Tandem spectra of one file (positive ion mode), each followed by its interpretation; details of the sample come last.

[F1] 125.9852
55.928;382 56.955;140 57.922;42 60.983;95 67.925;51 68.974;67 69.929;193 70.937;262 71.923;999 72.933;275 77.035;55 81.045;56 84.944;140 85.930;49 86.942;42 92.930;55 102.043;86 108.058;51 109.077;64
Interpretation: No annotation. Eluted at 0.4 min.

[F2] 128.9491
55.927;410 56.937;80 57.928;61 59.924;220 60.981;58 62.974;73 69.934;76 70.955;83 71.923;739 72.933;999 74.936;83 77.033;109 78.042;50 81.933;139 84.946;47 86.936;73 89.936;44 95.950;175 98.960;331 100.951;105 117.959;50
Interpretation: Likely inorganic or metal-containing ion. A better scan would help confirm this. Eluted at 0.6 min.

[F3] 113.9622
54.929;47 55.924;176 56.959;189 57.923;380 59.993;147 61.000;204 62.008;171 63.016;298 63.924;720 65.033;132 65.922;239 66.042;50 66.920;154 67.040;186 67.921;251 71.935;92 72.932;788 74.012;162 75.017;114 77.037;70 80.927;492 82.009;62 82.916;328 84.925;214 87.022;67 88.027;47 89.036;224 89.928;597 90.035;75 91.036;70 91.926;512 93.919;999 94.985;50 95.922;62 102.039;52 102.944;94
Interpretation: Neutral losses: C2H6O to 67.921. Eluted at 3.2 min.

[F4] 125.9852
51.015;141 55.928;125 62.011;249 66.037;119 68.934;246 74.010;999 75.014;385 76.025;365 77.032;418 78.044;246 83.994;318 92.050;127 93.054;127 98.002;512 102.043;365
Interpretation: Unassigned. Eluted at 5.9 min.

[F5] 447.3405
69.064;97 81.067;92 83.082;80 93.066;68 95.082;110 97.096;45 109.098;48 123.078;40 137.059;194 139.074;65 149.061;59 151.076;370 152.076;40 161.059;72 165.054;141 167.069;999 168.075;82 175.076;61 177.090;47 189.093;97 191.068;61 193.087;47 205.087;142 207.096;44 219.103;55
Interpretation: Ion formula probably C28H47O4+. Eluted at 6.2 min.

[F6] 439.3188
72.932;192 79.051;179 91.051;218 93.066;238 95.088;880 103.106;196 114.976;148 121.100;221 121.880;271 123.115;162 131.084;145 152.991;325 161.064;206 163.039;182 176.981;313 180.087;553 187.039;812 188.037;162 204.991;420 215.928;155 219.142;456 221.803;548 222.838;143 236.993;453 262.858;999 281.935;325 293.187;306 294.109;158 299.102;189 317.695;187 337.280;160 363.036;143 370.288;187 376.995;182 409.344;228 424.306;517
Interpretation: Ion formula probably C29H43O3+. Some main peaks are unassigned, so the spectrum may be mixed. Eluted at 6.7 min.

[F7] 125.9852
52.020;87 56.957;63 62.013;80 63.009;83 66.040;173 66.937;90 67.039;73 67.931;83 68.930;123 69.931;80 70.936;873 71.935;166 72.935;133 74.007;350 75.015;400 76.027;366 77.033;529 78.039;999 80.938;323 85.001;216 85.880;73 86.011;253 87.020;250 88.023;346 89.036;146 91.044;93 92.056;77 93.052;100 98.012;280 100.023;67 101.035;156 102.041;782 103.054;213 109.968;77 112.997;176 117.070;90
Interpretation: No confident match or formula. Eluted at 6.7 min.

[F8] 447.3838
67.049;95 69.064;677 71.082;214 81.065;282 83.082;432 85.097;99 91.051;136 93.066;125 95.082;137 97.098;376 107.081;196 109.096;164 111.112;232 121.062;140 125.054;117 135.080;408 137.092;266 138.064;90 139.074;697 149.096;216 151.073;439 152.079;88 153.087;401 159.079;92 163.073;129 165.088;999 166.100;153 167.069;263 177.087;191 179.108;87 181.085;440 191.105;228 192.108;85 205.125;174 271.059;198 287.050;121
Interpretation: Ion formula probably C29H51O3+. Some main peaks are unassigned, so the spectrum may be mixed. Eluted at 6.8 min.

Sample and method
Sample origin: Tasmannia piperita
Acquired on: Xevo G2 XS Tof
Preparation in this study: Plant extract analysed by UPLC-QTOF (Xevo G2 XS) in data-dependent acquisition mode.
Study design: Metabolomics profiling of an extract of the plant Tasmannia piperita, studied as a natural fungicide. Runs include data-dependent acquisitions of different extract preparations and acquisitions at different collision energy ramps.
Material: plant extract
Method: collision energy ramp 30-45 V
Data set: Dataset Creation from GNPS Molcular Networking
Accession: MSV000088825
